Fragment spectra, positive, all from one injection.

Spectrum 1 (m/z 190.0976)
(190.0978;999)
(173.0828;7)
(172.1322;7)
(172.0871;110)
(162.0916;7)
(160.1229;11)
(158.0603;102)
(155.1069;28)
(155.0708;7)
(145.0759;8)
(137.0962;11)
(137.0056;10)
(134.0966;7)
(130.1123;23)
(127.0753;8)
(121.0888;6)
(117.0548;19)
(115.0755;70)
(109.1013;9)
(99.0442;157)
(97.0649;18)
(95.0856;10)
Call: Tentative composition C10H12N3O+. It comes off at 205 s.

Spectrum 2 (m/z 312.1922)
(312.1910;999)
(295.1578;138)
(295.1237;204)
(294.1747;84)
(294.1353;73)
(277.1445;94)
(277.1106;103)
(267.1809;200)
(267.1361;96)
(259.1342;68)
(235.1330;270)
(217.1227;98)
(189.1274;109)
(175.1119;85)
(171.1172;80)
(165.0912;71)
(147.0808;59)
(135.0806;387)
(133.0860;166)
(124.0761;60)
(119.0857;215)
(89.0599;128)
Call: Candidate ion formulas, none certain: C15H26N3O4+ (score 0.10, explains 58%). Small ions: 171.1172 C13H15+, 165.0912 C10H13O2+, 135.0806 C9H11O+, 124.0761 C7H10NO+, 119.0857 C9H11+, 89.0599 C4H9O2+. Possible markers: 89.0599 (polyethylene glycol unit). It comes off at 206 s.

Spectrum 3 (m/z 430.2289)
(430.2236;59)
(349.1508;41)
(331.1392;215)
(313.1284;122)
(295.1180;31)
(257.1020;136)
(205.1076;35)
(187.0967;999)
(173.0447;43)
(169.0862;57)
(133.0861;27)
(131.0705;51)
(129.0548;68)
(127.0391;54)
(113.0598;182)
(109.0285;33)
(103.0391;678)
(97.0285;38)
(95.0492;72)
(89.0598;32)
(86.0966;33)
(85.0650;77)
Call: Candidate ion formulas, none certain: C17H36NO11+ (score 0.56, explains 88%). If right, neutral C17H32O11, [M+NH4]+. Assuming C17H36NO11+: main product ions: 331.1392 C15H23O8+, 313.1284 C15H21O7+, 187.0967 C9H15O4+, 173.0447 C7H9O5+, 169.0862 C9H13O3+, 131.0705 C6H11O3+, 129.0548 C6H9O3+, 127.0391 C6H7O3+, 113.0598 C6H9O2+, 103.0391 C4H7O3+, 95.0492 C6H7O+, 85.0650 C5H9O+. It comes off at 211 s.

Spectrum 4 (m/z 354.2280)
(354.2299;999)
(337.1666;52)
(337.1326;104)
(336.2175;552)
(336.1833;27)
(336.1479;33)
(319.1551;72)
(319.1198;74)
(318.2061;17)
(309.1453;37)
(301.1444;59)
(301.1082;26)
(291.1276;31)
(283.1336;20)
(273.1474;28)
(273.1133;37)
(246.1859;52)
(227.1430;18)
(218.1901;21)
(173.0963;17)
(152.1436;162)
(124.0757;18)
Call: Tentative composition C19H32NO5+. A better scan would help confirm this. (p = 0.74). It comes off at 215 s.
Peak formulas, by exact mass: m/z 152.1436 C10H18N+; m/z 246.1859 C16H24NO+ (loss of C3H8O4); m/z 336.2175 C19H30NO4+ (loss of H2O); m/z 354.2299 C19H32NO5+ precursor

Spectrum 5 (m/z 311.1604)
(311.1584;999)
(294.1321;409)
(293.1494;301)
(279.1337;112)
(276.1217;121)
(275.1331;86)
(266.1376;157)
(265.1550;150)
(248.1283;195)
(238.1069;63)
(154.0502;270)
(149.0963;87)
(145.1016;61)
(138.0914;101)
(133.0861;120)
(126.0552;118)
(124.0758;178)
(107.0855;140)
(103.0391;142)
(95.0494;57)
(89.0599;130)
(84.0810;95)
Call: Precursor loses H2O to 293.1494, CH4O to 279.1337, CH2O2 to 265.1550. Small ions: 154.0502 C7H8NO3+, 149.0963 C10H13O+, 138.0914 C8H12NO+, 126.0552 C6H8NO2+, 124.0758 C7H10NO+, 107.0855 C8H11+, 103.0391 C4H7O3+, 95.0494 C6H7O+, 89.0599 C4H9O2+, 84.0810 C5H10N+. Possible markers: 89.0599 (polyethylene glycol unit), 84.0810 (lysine or pipecolate immonium). It comes off at 201 s.

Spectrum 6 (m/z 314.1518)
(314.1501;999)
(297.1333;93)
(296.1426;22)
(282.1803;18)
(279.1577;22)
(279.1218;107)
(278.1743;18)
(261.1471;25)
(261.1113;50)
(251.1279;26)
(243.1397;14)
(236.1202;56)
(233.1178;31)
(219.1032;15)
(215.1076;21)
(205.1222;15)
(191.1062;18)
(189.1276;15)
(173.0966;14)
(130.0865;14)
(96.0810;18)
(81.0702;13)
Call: Precursor loses H2O to 296.1426, HCl to 278.1743. Small ions: 130.0865 C6H12NO2+, 96.0810 C6H10N+, 81.0702 C6H9+. It comes off at 227 s.

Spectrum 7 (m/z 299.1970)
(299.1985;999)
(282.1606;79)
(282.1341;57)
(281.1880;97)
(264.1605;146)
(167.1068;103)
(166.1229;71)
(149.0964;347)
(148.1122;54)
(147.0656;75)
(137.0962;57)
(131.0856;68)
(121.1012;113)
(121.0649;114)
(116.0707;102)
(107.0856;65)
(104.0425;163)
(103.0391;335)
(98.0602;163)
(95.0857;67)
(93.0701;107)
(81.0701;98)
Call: Tentative composition C15H27N2O4+. (p = 0.53). It comes off at 219 s.
Peak formulas, by exact mass: m/z 81.0701 C6H9+; m/z 93.0701 C7H9+; m/z 95.0857 C7H11+; m/z 98.0602 C5H8NO+; m/z 103.0391 C4H7O3+ (loss of C11H20N2O); m/z 107.0856 C8H11+ (loss of C7H16N2O4); m/z 116.0707 C5H10NO2+ (loss of C10H17NO2); m/z 121.0649 C8H9O+ (loss of C7H18N2O3); m/z 131.0856 C10H11+ (loss of C5H16N2O4); m/z 137.0962 C9H13O+ (loss of C6H14N2O3); m/z 147.0656 C6H11O4+ (loss of C9H16N2); m/z 148.1122 C10H14N+ (loss of C5H13NO4); m/z 149.0964 C10H13O+ (loss of C5H14N2O3); m/z 166.1229 C10H16NO+ (loss of C5H11NO3); m/z 167.1068 C10H15O2+ (loss of C5H12N2O2); m/z 264.1605 C15H22NO3+ (loss of H2O + NH3); m/z 299.1985 C15H27N2O4+ precursor

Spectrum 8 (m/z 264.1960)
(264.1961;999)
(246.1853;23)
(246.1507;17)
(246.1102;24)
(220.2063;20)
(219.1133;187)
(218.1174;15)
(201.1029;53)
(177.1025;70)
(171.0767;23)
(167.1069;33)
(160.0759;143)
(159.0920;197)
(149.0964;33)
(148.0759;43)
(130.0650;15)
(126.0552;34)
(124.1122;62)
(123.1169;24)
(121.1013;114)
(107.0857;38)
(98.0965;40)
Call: Tentative composition C16H26NO2+. It comes off at 226 s.

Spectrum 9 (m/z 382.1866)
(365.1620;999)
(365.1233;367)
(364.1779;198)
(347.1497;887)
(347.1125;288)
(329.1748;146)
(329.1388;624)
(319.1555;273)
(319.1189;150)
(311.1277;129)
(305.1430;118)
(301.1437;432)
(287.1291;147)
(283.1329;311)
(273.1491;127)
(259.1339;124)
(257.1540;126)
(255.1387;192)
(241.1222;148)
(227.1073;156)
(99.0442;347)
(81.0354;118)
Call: Precursor loses H2O + NH3 to 347.1497. Small ions: 99.0442 C5H7O2+. It comes off at 245 s.

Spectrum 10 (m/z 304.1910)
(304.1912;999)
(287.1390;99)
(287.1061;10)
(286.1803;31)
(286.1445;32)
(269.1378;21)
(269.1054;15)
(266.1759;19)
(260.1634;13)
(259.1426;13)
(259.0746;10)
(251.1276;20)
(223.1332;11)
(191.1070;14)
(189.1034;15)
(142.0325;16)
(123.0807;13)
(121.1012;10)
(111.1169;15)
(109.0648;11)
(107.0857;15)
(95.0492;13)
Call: Precursor loses H2O to 286.1803. Small ions: 123.0807 C8H11O+, 111.1169 C8H15+, 109.0648 C7H9O+, 107.0857 C8H11+, 95.0492 C6H7O+. It comes off at 195 s.

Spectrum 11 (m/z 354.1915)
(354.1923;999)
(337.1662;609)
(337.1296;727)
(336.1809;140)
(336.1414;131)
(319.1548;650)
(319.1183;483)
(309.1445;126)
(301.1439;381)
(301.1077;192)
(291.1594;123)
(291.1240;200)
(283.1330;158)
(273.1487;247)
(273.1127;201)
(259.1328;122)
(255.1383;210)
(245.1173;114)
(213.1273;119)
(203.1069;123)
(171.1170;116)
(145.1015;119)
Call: Likely formula C18H24O6 ([M+NH4]+, ion C18H28NO6+). (p = 0.91). It comes off at 245 s.
Peak formulas, by exact mass: m/z 171.1170 C13H15+ (loss of C5H13NO6); m/z 203.1069 C13H15O2+ (loss of C5H13NO4); m/z 213.1273 C15H17O+ (loss of C3H11NO5); m/z 245.1173 C15H17O3+ (loss of C3H11NO3); m/z 255.1383 C17H19O2+ (loss of CH9NO4); m/z 259.1328 C16H19O3+ (loss of C2H9NO3); m/z 273.1127 C16H17O4+ (loss of C2H11NO2); m/z 273.1487 C17H21O3+ (loss of CH7NO3); m/z 283.1330 C18H19O3+ (loss of H9NO3); m/z 291.1240 C16H19O5+ (loss of C2H9NO); m/z 291.1594 C17H23O4+ (loss of CH5NO2); m/z 301.1439 C18H21O4+ (loss of 2 H2O + NH3); m/z 319.1548 C18H23O5+ (loss of H2O + NH3); m/z 336.1809 C18H26NO5+ (loss of H2O); m/z 354.1923 C18H28NO6+ precursor

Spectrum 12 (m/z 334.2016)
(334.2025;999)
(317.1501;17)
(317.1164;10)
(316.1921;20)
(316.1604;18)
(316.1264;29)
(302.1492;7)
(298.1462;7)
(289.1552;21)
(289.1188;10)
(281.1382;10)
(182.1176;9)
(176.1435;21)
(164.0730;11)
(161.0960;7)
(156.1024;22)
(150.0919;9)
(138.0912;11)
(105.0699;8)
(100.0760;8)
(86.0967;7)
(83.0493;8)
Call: Tentative composition C19H28NO4+. (p = 0.85). It comes off at 198 s.
Peak formulas, by exact mass: m/z 83.0493 C5H7O+; m/z 86.0967 C5H12N+; m/z 100.0760 C5H10NO+; m/z 105.0699 C8H9+; m/z 138.0912 C8H12NO+ (loss of C11H16O3); m/z 150.0919 C9H12NO+ (loss of C10H16O3); m/z 156.1024 C8H14NO2+ (loss of C11H14O2); m/z 161.0960 C11H13O+ (loss of C8H15NO3); m/z 176.1435 C12H18N+ (loss of C7H10O4); m/z 182.1176 C10H16NO2+ (loss of C9H12O2); m/z 334.2025 C19H28NO4+ precursor

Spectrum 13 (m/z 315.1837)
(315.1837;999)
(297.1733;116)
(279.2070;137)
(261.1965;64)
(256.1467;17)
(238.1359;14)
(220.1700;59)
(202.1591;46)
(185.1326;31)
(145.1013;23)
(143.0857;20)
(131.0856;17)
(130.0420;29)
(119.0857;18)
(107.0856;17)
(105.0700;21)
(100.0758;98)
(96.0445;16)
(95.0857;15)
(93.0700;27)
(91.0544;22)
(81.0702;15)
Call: Candidate ion formulas, none certain: C16H28ClN2O2+ (score 0.19, explains 100%). Precursor loses H2O to 297.1733, HCl to 279.2070. Small ions: 143.0857 C11H11+, 131.0856 C10H11+, 119.0857 C9H11+, 107.0856 C8H11+, 105.0700 C8H9+, 100.0758 C5H10NO+, 96.0445 C5H6NO+, 95.0857 C7H11+, 93.0700 C7H9+, 91.0544 C7H7+, 81.0702 C6H9+. Possible markers: 91.0544 (benzyl or tropylium). It comes off at 239 s.

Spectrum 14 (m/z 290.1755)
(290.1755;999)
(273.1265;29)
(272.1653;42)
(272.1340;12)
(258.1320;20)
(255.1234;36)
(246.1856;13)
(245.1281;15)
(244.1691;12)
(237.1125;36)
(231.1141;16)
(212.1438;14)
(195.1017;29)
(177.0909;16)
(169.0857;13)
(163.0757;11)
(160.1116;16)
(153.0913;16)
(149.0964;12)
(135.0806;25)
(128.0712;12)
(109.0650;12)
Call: Tentative composition C17H24NO3+. (p = 0.81). It comes off at 194 s.
Peak formulas, by exact mass: m/z 109.0650 C7H9O+ (loss of C10H15NO2); m/z 128.0712 C6H10NO2+ (loss of C11H14O); m/z 135.0806 C9H11O+ (loss of C8H13NO2); m/z 149.0964 C10H13O+ (loss of C7H11NO2); m/z 153.0913 C9H13O2+ (loss of C8H11NO); m/z 160.1116 C11H14N+ (loss of C6H10O3); m/z 163.0757 C10H11O2+ (loss of C7H13NO); m/z 169.0857 C9H13O3+ (loss of C8H11N); m/z 177.0909 C11H13O2+ (loss of C6H11NO); m/z 195.1017 C11H15O3+ (loss of C6H9N); m/z 212.1438 C15H18N+ (loss of C2H6O3); m/z 244.1691 C16H22NO+ (loss of CH2O2); m/z 246.1856 C16H24NO+ (loss of CO2); m/z 272.1653 C17H22NO2+ (loss of H2O); m/z 290.1755 C17H24NO3+ precursor

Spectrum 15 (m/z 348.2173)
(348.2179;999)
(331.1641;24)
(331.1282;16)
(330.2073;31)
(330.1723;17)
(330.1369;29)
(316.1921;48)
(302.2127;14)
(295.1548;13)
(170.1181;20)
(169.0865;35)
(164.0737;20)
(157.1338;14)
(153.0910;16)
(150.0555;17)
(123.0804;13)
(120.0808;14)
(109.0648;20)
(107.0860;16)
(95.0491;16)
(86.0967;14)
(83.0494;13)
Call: Likely formula C20H29NO4 ([M+H]+, ion C20H30NO4+). (p = 0.73). It comes off at 245 s.
Peak formulas, by exact mass: m/z 83.0494 C5H7O+; m/z 86.0967 C5H12N+; m/z 95.0491 C6H7O+; m/z 107.0860 C8H11+; m/z 109.0648 C7H9O+; m/z 120.0808 C8H10N+; m/z 123.0804 C8H11O+; m/z 150.0555 C8H8NO2+ (loss of C12H22O2); m/z 153.0910 C9H13O2+ (loss of C11H17NO2); m/z 169.0865 C9H13O3+ (loss of C11H17NO); m/z 170.1181 C9H16NO2+ (loss of C11H14O2); m/z 302.2127 C19H28NO2+ (loss of CH2O2); m/z 330.2073 C20H28NO3+ (loss of H2O); m/z 348.2179 C20H30NO4+ precursor

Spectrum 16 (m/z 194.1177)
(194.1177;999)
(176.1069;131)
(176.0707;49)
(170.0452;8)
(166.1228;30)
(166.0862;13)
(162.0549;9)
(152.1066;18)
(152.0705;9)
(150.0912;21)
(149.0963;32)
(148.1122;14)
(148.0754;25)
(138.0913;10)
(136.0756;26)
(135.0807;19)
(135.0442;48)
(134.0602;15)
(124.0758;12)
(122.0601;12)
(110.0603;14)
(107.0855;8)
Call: Likely formula C11H15NO2 ([M+H]+, ion C11H16NO2+). (p = 0.71). It comes off at 204 s.
Peak formulas, by exact mass: m/z 107.0855 C8H11+ (loss of C3H5NO2); m/z 110.0603 C6H8NO+ (loss of C5H8O); m/z 122.0601 C7H8NO+ (loss of C4H8O); m/z 124.0758 C7H10NO+ (loss of C4H6O); m/z 134.0602 C8H8NO+ (loss of C3H8O); m/z 135.0442 C8H7O2+ (loss of C3H9N); m/z 135.0807 C9H11O+ (loss of C2H5NO); m/z 136.0756 C8H10NO+ (loss of C3H6O); m/z 138.0913 C8H12NO+ (loss of C3H4O); m/z 148.0754 C9H10NO+ (loss of C2H6O); m/z 148.1122 C10H14N+ (loss of CH2O2); m/z 149.0963 C10H13O+ (loss of CH3NO); m/z 150.0912 C9H12NO+ (loss of C2H4O); m/z 152.0705 C8H10NO2+ (loss of C3H6); m/z 152.1066 C9H14NO+ (loss of C2H2O); m/z 166.0862 C9H12NO2+ (loss of C2H4); m/z 166.1228 C10H16NO+ (loss of CO); m/z 176.1069 C11H14NO+ (loss of H2O); m/z 194.1177 C11H16NO2+ precursor

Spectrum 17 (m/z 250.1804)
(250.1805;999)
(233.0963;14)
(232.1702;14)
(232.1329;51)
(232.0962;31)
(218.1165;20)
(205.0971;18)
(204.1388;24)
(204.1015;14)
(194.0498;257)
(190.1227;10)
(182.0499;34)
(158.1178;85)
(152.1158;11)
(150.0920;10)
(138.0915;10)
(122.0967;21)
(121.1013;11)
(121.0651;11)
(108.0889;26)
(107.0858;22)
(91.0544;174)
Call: Ion formula C15H24NO2+; adduct and structure open. It comes off at 200 s.

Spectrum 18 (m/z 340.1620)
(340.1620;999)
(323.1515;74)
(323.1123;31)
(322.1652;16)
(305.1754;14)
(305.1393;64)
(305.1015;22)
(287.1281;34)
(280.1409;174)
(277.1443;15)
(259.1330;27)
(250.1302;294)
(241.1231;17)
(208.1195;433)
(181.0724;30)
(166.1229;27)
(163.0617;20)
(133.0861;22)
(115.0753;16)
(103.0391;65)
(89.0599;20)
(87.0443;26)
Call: Precursor loses C2H4O2 to 280.1409, C5H8O4 to 208.1195. Small ions: 166.1229 C10H16NO+, 103.0391 C4H7O3+, 87.0443 C4H7O2+. It comes off at 238 s.

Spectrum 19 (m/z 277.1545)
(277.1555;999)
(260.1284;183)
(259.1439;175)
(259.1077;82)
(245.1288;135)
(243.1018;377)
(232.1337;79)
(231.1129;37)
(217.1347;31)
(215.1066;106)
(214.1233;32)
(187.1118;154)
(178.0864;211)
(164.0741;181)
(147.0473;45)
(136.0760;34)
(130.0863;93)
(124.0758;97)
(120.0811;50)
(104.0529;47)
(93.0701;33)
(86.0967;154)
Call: Tentative composition C15H21N2O3+. A better scan would help confirm this. (p = 0.89). It comes off at 233 s.
Peak formulas, by exact mass: m/z 86.0967 C5H12N+ (loss of C10H9NO3); m/z 93.0701 C7H9+ (loss of C8H12N2O3); m/z 120.0811 C8H10N+ (loss of C7H11NO3); m/z 124.0758 C7H10NO+ (loss of C8H11NO2); m/z 130.0863 C6H12NO2+ (loss of C9H9NO); m/z 136.0760 C8H10NO+ (loss of C7H11NO2); m/z 178.0864 C10H12NO2+ (loss of C5H9NO); m/z 187.1118 C13H15O+ (loss of C2H6N2O2); m/z 214.1233 C14H16NO+ (loss of CH5NO2); m/z 215.1066 C14H15O2+ (loss of CH6N2O); m/z 217.1347 C13H17N2O+ (loss of C2H4O2); m/z 231.1129 C13H15N2O2+ (loss of C2H6O); m/z 232.1337 C14H18NO2+ (loss of CH3NO); m/z 245.1288 C14H17N2O2+ (loss of CH4O); m/z 259.1439 C15H19N2O2+ (loss of H2O); m/z 260.1284 C15H18NO3+ (loss of NH3); m/z 277.1555 C15H21N2O3+ precursor

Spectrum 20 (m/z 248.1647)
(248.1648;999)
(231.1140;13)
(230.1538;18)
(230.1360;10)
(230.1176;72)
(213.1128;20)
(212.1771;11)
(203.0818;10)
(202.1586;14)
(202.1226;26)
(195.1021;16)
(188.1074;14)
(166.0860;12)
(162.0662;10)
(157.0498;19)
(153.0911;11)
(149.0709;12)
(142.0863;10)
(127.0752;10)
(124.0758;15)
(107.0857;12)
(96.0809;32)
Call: Tentative composition C15H22NO2+. It comes off at 213 s.

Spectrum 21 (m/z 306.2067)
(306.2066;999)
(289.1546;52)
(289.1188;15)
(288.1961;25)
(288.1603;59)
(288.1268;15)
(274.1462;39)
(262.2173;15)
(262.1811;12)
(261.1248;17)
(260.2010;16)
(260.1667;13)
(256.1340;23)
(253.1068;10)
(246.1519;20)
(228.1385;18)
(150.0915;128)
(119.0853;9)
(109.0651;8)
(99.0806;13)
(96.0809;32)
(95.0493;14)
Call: Tentative composition C18H28NO3+. (p = 0.83). It comes off at 204 s.
Peak formulas, by exact mass: m/z 95.0493 C6H7O+; m/z 96.0809 C6H10N+; m/z 99.0806 C6H11O+; m/z 109.0651 C7H9O+ (loss of C11H19NO2); m/z 119.0853 C9H11+ (loss of C9H17NO3); m/z 150.0915 C9H12NO+ (loss of C9H16O2); m/z 228.1385 C15H18NO+ (loss of C3H10O2); m/z 260.2010 C17H26NO+ (loss of CH2O2); m/z 262.1811 C16H24NO2+ (loss of C2H4O); m/z 262.2173 C17H28NO+ (loss of CO2); m/z 288.1961 C18H26NO2+ (loss of H2O); m/z 306.2066 C18H28NO3+ precursor

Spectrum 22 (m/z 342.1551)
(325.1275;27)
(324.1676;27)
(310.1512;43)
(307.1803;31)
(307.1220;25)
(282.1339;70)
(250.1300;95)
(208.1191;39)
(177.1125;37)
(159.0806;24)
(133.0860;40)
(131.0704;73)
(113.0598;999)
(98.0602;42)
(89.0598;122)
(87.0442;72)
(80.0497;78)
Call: Likely formula C16H20O7 ([M+NH4]+, ion C16H24NO7+). (p = 0.83). It comes off at 223 s.
Peak formulas, by exact mass: m/z 87.0442 C4H7O2+; m/z 89.0598 C4H9O2+; m/z 113.0598 C6H9O2+; m/z 131.0704 C6H11O3+; m/z 282.1339 C14H20NO5+ (loss of C2H4O2)

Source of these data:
Source given for the study: Ocean Environmental Samples
Instrument: Q Exactive
Run details: method: Q Exactive
Project: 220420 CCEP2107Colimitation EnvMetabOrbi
Tags: Ocean
